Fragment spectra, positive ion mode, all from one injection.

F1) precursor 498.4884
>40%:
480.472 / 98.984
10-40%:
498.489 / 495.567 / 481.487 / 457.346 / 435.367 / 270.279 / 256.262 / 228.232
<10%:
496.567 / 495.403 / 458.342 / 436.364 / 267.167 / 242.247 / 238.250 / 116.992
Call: Best ion formula, uncertain: C31H64NO3+. Much of the strong signal is not assigned to this ion. Observed at 9.1 min.

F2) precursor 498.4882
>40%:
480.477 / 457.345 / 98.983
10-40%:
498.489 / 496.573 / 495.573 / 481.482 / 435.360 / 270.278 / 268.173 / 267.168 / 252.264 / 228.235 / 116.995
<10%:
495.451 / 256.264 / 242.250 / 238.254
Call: Best ion formula, uncertain: C31H64NO3+. Much of the strong signal is not assigned to this ion. Observed at 9.1 min.

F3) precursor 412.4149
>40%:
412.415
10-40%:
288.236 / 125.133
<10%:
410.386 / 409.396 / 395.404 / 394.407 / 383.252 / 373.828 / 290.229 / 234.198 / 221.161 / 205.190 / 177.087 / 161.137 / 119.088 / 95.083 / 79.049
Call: Best ion formula, uncertain: C26H54NO2+. Observed at 9.1 min.

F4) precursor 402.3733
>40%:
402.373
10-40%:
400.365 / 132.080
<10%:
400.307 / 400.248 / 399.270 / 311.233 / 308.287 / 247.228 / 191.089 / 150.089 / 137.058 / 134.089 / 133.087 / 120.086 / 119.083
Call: Best ion formula, uncertain: C27H48NO+. A better scan would help confirm this. Observed at 9.0 min.

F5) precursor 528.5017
>40%:
528.501 [precursor] / 510.489 [C32H64NO3+ loss of H2O]
10-40%:
511.496 / 492.475 [C32H62NO2+ loss of 2 H2O] / 272.257 [C16H34NO2+] / 256.261 [C16H34NO+] / 238.252 [C16H32N+] / 109.100 [C8H13+]
<10%:
526.410 / 431.350 / 260.281 / 257.251 / 231.096 / 227.257 / 133.085 / 119.085 [C9H11+] / 99.078 / 95.045
Call: A weak lead: Cer 32:0;O3, C32H65NO4, [M+H]+. A better scan would help confirm this. Estimated probability 0.68. Observed at 9.2 min.

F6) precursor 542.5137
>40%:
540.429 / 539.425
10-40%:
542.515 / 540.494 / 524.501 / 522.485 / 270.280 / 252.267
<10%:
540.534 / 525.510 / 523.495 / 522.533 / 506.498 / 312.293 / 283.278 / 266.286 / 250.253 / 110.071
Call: Best ion formula, uncertain: C33H68NO4+. Much of the strong signal is not assigned to this ion. Observed at 9.2 min.

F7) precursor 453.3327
>40%:
453.332 [precursor] / 187.036 [C4H12O6P+]
10-40%:
205.049 / 188.042 / 98.984 [H4O4P+]
<10%:
451.396 / 451.356 / 435.352 / 432.392 / 414.377 / 392.389 / 268.189 / 216.168 / 214.255 / 147.084 / 143.074 / 116.996 / 97.100 [C7H13+]
Call: Best ion formula, uncertain: C23H50O6P+. Estimated probability 0.58. Observed at 9.2 min.
Possible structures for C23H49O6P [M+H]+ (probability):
- 2,3-dihydroxypropyl icosyl hydrogen phosphate, CCCCCCCCCCCCCCCCCCCCOP(=O)(O)OCC(O)CO (0.10)
- 2-ethoxyethyl nonadecoxy hydrogen phosphate, CCCCCCCCCCCCCCCCCCCOOP(=O)(O)OCCOCC (0.04)
- something else (0.86)

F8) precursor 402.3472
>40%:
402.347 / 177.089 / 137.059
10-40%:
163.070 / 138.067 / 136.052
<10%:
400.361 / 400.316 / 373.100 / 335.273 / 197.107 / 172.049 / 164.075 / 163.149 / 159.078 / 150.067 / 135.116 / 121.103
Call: Fragments with one fitting formula: 135.116 C10H15+. No formula scored well. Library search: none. Observed at 9.1 min.

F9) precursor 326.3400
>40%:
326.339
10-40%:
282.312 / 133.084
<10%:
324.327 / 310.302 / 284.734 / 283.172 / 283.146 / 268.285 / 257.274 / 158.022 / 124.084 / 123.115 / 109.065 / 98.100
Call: Best ion formula, uncertain: C21H44NO+. A better scan would help confirm this. Observed at 9.0 min.

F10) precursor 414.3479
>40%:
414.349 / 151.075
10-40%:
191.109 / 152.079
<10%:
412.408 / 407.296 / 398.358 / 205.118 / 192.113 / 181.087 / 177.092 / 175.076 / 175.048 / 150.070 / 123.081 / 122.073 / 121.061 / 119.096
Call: Fragments with one fitting formula: 123.081 C8H11O+. Formula candidates: C24H49NO2P+ 0.09. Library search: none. Observed at 9.0 min.

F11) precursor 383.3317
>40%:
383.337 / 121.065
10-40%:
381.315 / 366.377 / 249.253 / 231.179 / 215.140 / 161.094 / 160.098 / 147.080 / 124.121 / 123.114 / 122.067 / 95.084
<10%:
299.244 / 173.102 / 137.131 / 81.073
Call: Formula candidates: C27H43O+ 0.53. If C27H43O+: peaks explained: 161.094 C11H13O+, 147.080 C10H11O+, 137.131 C10H17+, 121.065 C8H9O+, 95.084 C7H11+. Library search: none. Observed at 9.0 min.

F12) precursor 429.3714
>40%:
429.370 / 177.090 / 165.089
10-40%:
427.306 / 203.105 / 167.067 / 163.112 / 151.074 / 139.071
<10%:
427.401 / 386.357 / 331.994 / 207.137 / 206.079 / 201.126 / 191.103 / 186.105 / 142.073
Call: Best ion formula, uncertain: C29H49O2+. Observed at 9.1 min.

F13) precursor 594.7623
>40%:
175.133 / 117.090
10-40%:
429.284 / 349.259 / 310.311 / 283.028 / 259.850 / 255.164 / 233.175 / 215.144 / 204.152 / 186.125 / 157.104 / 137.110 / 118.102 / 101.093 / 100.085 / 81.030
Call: Fragments with one fitting formula: 100.085 C4H10N3+. No formula scored well. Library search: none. Observed at 9.1 min.

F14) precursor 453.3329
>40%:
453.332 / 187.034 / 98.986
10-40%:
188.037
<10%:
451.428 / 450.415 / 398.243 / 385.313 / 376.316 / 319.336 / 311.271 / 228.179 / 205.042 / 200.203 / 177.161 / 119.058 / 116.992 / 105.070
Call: Ion formula C30H45O3+; adduct and structure open. A better scan would help confirm this. Much of the strong signal is not assigned to this ion. Observed at 9.2 min.

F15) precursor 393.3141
>40%:
393.314 [precursor]
10-40%:
268.182
<10%:
391.385 / 335.258 / 309.988 / 269.236 / 269.195 / 254.256 / 254.166 / 253.158 [C18H21O+] / 215.138 / 211.145 / 199.082 / 181.103 / 151.065 / 145.103 / 119.085 [C9H11+] / 97.101 [C7H13+]
Call: Best ion formula, uncertain: C28H41O+. Estimated probability 0.69. Observed at 9.0 min.
Possible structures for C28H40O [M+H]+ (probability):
- Ergosta-4,6,8(14),22-tetraen-3-one, CC(C)C(C)C=CC(C)C1CCC2=C3C=CC4=CC(=O)CCC4(C)C3CCC21C (0.46)
- C=C(C=CC(C)C1CCC2C3=CC=C4CCCCC4(C)C3CCC21C)C(C)C=O (0.05)
- something else (0.49)

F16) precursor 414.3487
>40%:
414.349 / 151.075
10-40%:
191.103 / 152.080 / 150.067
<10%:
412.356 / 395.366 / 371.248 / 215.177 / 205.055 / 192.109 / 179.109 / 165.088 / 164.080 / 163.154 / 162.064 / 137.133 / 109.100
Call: Fragments with one fitting formula: 163.154 C6H19N4O+, 137.133 C10H17+, 109.100 C8H13+. No formula scored well. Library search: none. Observed at 9.0 min.

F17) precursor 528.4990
>40%:
528.498 [precursor] / 510.488 [C32H64NO3+ loss of H2O]
10-40%:
511.486 / 272.256 [C16H34NO2+] / 256.264 [C16H34NO+] / 238.252 [C16H32N+]
<10%:
526.498 / 526.433 / 525.605 / 525.422 / 492.478 [C32H62NO2+ loss of 2 H2O] / 480.480 / 466.465 / 347.364 / 274.269 / 252.272 / 239.261 / 226.252 [C15H32N+]
Call: A weak lead: Cer 32:0;O3, C32H65NO4, [M+H]+. Estimated probability 0.52. Observed at 9.1 min.

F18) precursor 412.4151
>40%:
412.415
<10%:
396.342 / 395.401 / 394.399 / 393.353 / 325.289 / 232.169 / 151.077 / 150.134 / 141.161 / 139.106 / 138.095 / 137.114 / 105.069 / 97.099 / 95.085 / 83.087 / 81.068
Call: Best ion formula, uncertain: C26H54NO2+. A better scan would help confirm this. Observed at 9.2 min.

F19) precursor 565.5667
>40%:
565.569 [precursor] / 310.309 [C20H40NO+] / 282.278 [C18H36NO+]
10-40%:
299.307 [C18H39N2O+] / 283.284 / 281.295 [C18H37N2+] / 117.091 [C6H13O2+]
<10%:
563.393 / 327.338 [C20H43N2O+] / 311.312 / 309.329 / 291.213 / 233.172 / 204.156 / 176.136 / 175.131 / 146.110 / 108.086
Call: [M+H]+ of C36H72N2O2; probably N-[2-(hexadecanoylamino)ethyl]octadecanamide, CCCCCCCCCCCCCCCCCC(=O)NCCNC(=O)CCCCCCCCCCCCCCC or a near isomer. Estimated probability 0.77. Observed at 9.0 min.
Possible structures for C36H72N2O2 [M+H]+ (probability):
- N-[2-(hexadecanoylamino)ethyl]octadecanamide, CCCCCCCCCCCCCCCCCC(=O)NCCNC(=O)CCCCCCCCCCCCCCC (0.77)
- something else (0.23)

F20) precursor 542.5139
>40%:
542.513 [precursor] / 524.502 [C33H66NO3+ loss of H2O]
10-40%:
525.506 / 270.280 [C17H36NO+]
<10%:
522.489 / 507.491 / 506.490 [C33H64NO2+ loss of 2 H2O] / 316.266 / 310.274 / 284.292 [C18H38NO+] / 271.281 / 266.287 / 256.262 [C16H34NO+] / 253.286 [C18H37+] / 252.267 [C17H34N+] / 133.085 / 109.072 / 87.044 [C4H7O2+]
Call: Ion C33H68NO4+, likely [M+H]+ of C33H67NO4; structure open. Estimated probability 0.96. Observed at 9.0 min.

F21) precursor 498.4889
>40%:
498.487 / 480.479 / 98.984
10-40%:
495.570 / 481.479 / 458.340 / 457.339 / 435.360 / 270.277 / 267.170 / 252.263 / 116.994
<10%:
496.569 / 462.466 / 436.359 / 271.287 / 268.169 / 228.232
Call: Best ion formula, uncertain: C31H64NO3+. Much of the strong signal is not assigned to this ion. Observed at 9.1 min.

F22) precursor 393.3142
>40%:
393.314 [precursor]
10-40%:
268.181 / 209.129
<10%:
348.409 / 269.183 / 267.177 / 253.159 [C18H21O+] / 236.151 / 227.145 / 225.162 [C17H21+] / 224.148 / 214.137 / 211.149 [C16H19+] / 191.175 / 183.116 [C14H15+] / 181.097 / 168.096 / 122.111
Call: Best ion formula, uncertain: C28H41O+. Estimated probability 0.70. Observed at 9.0 min.
Possible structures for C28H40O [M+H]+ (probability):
- CC(C)C(C)C=CC(C)C1CCC2C3=CC=C4C=C(O)CCC4(C)C3=CCC21C (0.19)
- CCCC1CCC(c2ccc(-c3ccc(CCCCCO)cc3CC)cc2)CC1 (0.03)
- something else (0.78)

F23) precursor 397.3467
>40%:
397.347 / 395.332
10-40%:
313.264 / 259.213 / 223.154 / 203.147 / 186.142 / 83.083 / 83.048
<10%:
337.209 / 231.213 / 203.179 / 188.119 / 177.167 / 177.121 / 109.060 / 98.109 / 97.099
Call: Best ion formula, uncertain: C28H45O+. A better scan would help confirm this. Observed at 9.1 min.

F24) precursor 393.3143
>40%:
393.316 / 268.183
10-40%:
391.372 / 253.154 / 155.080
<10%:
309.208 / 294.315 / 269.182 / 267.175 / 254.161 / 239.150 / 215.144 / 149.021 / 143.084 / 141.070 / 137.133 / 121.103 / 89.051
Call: Best ion formula, uncertain: C28H41O+. Observed at 9.0 min.

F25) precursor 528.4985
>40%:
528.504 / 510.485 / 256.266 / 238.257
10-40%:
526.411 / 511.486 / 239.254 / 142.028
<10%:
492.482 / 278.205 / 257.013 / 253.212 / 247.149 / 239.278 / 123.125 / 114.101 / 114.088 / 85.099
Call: Precursor loses H2O to 510.485. Fragments with one fitting formula: 114.101 C5H12N3+. No formula scored well. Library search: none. Observed at 9.1 min.

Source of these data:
Organism or sample type: Homo sapiens
MS platform: maXis impact HD
Run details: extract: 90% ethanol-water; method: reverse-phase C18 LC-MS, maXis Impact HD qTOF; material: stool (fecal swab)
Study: American Gut Phase 1 - Metabolomics
Keywords: human, stool, fecal, metabolome
